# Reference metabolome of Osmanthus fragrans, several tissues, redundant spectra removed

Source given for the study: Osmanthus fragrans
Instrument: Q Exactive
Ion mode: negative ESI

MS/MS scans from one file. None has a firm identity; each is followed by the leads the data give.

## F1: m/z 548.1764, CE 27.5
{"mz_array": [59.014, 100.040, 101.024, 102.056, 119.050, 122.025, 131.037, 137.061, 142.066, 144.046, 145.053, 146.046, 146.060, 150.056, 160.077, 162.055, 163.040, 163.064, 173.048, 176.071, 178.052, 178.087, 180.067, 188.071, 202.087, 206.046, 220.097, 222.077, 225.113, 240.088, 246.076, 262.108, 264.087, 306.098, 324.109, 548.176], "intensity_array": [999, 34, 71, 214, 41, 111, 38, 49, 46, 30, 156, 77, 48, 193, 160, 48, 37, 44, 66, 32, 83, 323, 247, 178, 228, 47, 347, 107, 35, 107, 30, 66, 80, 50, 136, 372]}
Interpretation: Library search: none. No confident formula. Fragments with one fitting formula: 146.046 C5H8NO4-, 102.056 C4H8NO2-, 101.024 C4H5O3-, 59.014 C2H3O2-.

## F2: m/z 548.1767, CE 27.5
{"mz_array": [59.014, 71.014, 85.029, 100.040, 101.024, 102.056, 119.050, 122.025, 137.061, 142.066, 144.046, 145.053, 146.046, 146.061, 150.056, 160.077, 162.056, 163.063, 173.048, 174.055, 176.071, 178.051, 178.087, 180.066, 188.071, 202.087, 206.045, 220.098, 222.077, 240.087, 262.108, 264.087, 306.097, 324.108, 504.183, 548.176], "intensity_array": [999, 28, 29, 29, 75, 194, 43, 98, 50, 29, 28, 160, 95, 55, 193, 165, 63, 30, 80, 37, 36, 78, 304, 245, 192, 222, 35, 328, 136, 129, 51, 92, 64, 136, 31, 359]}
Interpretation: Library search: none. No confident formula. Fragments with one fitting formula: 146.061 C9H8NO-, 102.056 C4H8NO2-, 101.024 C4H5O3-, 59.014 C2H3O2-.

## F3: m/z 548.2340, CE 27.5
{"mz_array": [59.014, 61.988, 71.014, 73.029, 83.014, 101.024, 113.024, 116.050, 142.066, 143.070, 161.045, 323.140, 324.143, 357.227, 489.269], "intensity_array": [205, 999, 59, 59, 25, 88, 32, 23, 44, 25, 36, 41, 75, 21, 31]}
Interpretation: Ion formula probably C24H38NO13-. Estimated probability 0.57.
Peak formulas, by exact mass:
59.014 C2H3O2-
71.014 C3H3O2-
73.029 C3H5O2-
101.024 C4H5O3-
142.066 C10H8N-

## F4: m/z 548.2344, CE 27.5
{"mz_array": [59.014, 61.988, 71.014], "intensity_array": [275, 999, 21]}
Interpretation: Ion formula probably C24H38NO13-. Estimated probability 0.57.
Peak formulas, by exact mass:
59.014 C2H3O2-

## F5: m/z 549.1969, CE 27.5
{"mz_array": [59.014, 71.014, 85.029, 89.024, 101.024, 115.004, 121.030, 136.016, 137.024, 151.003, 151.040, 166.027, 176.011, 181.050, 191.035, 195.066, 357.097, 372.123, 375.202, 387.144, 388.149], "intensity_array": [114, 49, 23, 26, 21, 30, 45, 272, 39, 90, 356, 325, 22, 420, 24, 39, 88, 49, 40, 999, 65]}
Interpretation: Likely formula C27H34O12 ([M-H]-, ion C27H33O12-). Estimated probability 0.99.
Peak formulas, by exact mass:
59.014 C2H3O2-
71.014 C3H3O2-
121.030 C7H5O2-
136.016 C7H4O3-•
151.040 C8H7O3-
166.027 C8H6O4-•
181.050 C9H9O4-
Ranked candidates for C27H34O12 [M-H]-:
0.16 Eucommin A, COc1cc(C2OCC3C(c4cc(OC)c(OC5OC(CO)C(O)C(O)C5O)c(OC)c4)OCC23)ccc1O
0.06 Isoeucommin A, COc1cc(C2OCC3C(c4cc(OC)c(O)c(OC)c4)OCC23)ccc1OC1OC(CO)C(O)C(O)C1O
0.78 other

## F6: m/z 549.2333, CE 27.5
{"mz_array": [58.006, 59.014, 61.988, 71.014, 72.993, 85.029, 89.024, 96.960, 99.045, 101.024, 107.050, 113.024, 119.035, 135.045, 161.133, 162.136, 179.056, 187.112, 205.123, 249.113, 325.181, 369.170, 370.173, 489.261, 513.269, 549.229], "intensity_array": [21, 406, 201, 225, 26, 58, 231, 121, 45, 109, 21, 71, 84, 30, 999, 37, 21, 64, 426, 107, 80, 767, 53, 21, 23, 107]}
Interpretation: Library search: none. No confident formula. Precursor loses C6H12O6 to 369.170. Fragments with one fitting formula: 113.024 C5H5O3-, 101.024 C4H5O3-, 89.024 C3H5O3-, 85.029 C4H5O2-, 71.014 C3H3O2-, 59.014 C2H3O2-. Often a marker: 89.024 (lactate); isomers are possible.

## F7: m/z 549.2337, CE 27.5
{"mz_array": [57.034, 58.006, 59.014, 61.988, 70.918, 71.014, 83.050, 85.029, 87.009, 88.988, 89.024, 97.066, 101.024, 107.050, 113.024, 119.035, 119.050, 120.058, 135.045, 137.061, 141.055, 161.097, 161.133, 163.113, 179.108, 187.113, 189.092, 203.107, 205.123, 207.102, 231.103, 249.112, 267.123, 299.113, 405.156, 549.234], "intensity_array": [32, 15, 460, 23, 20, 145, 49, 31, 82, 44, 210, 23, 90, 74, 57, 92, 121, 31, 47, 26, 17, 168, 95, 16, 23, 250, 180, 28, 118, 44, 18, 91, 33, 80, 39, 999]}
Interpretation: Likely formula C28H38O11 ([M-H]-, ion C28H37O11-). Estimated probability 0.77.
Peak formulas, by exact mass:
57.034 C3H5O-
59.014 C2H3O2-
71.014 C3H3O2-
83.050 C5H7O-
85.029 C4H5O2-
87.009 C3H3O3-
88.988 C2HO4-
89.024 C3H5O3-
97.066 C6H9O-
101.024 C4H5O3-
107.050 C7H7O-
113.024 C5H5O3-
119.035 C4H7O4-
119.050 C8H7O-
135.045 C8H7O2-
137.061 C8H9O2-
161.097 C11H13O-
161.133 C12H17-
179.108 C11H15O2-
187.113 C13H15O-
189.092 C12H13O2-
203.107 C13H15O2-
405.156 C21H25O8-
549.234 precursor

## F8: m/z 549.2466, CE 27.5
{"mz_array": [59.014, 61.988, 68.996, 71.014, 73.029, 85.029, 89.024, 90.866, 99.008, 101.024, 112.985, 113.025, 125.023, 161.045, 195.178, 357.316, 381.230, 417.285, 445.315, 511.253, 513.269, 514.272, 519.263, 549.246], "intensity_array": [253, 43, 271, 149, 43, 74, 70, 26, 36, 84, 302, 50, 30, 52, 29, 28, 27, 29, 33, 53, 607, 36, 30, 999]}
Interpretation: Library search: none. No confident formula. Fragments with one fitting formula: 113.025 C5H5O3-, 101.024 C4H5O3-, 99.008 C4H3O3-, 89.024 C3H5O3-, 73.029 C3H5O2-, 71.014 C3H3O2-, 59.014 C2H3O2-.

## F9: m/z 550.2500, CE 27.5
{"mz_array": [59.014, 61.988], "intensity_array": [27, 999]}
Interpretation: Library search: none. Ranked ion formulas (unconfirmed): C24H40NO13- 0.63; C28H40NO8S- 0.17.

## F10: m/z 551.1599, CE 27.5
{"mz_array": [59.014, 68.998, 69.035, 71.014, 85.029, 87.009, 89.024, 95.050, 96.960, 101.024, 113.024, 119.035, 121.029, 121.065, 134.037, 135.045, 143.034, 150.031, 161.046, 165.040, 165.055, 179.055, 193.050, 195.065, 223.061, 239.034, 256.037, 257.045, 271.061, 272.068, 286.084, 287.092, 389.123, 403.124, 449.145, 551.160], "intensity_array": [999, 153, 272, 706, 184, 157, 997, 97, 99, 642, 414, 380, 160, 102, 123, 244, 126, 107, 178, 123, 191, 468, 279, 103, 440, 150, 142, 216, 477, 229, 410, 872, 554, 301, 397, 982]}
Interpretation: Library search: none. No confident formula. Fragments with one fitting formula: 150.031 C6H4N3O2-, 121.029 C7H5O2-, 113.024 C5H5O3-, 101.024 C4H5O3-, 89.024 C3H5O3-, 87.009 C3H3O3-, 85.029 C4H5O2-, 71.014 C3H3O2-, 69.035 C4H5O-, 59.014 C2H3O2-. Often a marker: 113.024 (hexuronic acid or hexose fragment), 89.024 (lactate); isomers are possible.

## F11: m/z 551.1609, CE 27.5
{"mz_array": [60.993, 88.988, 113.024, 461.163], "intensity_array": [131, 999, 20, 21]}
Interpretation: Ion formula probably C22H31O16-. Estimated probability 0.54.
Peak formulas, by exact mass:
60.993 CHO3-
88.988 C2HO4-

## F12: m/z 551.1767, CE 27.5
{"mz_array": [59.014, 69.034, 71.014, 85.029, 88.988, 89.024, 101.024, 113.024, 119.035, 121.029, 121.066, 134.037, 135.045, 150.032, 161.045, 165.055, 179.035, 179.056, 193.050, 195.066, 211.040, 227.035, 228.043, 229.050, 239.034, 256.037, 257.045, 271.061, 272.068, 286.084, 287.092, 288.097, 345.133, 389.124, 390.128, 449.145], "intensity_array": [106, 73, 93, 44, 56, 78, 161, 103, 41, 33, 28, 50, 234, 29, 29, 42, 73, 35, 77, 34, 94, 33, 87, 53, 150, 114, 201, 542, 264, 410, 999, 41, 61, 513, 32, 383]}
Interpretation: Likely formula C26H32O13 ([M-H]-, ion C26H31O13-).

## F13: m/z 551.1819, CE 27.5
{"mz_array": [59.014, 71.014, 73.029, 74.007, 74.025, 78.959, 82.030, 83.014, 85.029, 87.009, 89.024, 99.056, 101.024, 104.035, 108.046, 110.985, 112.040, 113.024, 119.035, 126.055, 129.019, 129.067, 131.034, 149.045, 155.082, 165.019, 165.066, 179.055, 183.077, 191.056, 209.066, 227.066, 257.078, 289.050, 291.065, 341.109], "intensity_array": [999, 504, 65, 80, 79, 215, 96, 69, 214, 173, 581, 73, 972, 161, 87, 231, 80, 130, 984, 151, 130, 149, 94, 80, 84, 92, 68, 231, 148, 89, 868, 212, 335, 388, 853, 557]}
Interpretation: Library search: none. No confident formula. Fragments with one fitting formula: 129.067 C5H9N2O2-, 113.024 C5H5O3-, 112.040 C5H6NO2-, 108.046 C6H6NO-, 104.035 C3H6NO3-, 101.024 C4H5O3-, 99.056 C4H7N2O-, 89.024 C3H5O3-, 87.009 C3H3O3-, 85.029 C4H5O2-, 83.014 C4H3O2-, 82.030 C4H4NO-, 74.025 C2H4NO2-, 73.029 C3H5O2-, 71.014 C3H3O2-, 59.014 C2H3O2-. Often a marker: 89.024 (lactate); isomers are possible.

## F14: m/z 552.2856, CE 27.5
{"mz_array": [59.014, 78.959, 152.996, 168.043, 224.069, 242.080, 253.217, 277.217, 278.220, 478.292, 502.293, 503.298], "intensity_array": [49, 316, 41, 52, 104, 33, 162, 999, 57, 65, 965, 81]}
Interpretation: Ion formula probably C26H48ClNO7P-.

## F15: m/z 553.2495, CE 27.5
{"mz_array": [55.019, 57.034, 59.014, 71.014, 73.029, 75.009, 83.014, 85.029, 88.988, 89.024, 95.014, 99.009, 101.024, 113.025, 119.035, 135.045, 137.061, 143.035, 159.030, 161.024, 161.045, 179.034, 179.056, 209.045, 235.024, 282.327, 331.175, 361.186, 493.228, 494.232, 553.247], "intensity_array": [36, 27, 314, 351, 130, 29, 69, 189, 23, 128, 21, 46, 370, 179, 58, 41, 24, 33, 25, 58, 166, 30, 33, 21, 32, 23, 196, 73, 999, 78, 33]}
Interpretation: Ion formula C24H41O14-; adduct and structure open. Estimated probability 1.00.
Peak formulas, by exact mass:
59.014 C2H3O2-
71.014 C3H3O2-
73.029 C3H5O2-
83.014 C4H3O2-
85.029 C4H5O2-
89.024 C3H5O3-
99.009 C4H3O3-
101.024 C4H5O3-
113.025 C5H5O3-
119.035 C4H7O4-
135.045 C8H7O2-
161.024 C9H5O3-
161.045 C6H9O5-
553.247 precursor

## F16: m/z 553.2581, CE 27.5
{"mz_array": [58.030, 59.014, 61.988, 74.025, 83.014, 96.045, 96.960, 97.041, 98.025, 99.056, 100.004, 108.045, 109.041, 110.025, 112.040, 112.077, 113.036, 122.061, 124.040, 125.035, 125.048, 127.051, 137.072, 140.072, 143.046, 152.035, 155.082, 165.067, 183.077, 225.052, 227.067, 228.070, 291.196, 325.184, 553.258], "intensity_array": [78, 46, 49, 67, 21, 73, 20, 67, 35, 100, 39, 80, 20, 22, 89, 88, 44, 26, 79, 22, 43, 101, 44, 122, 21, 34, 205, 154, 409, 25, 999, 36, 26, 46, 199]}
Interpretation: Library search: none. No confident formula. Fragments with one fitting formula: 127.051 C5H7N2O2-, 124.040 C6H6NO2-, 112.077 C6H10NO-, 112.040 C5H6NO2-, 108.045 C6H6NO-, 99.056 C4H7N2O-, 97.041 C4H5N2O-, 96.045 C5H6NO-, 74.025 C2H4NO2-, 58.030 C2H4NO-.
